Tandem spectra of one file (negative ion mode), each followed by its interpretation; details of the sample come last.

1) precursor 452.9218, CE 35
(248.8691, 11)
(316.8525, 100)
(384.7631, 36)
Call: Likely inorganic or metal-containing ion. (p = 0.65). RT = 10.5 min

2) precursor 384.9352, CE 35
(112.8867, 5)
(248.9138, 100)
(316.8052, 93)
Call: Likely inorganic or metal-containing ion. (p = 0.65). RT = 10.5 min

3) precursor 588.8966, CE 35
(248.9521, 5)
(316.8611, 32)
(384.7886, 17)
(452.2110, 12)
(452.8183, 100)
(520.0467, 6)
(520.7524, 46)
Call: Likely inorganic or metal-containing ion. (p = 0.65). RT = 10.5 min

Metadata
Acquired on: LTQ-FT (Thermo Fisher Scientific)
This injection: blank or medium control
Project: LC-MS analysis of parsley
Accession: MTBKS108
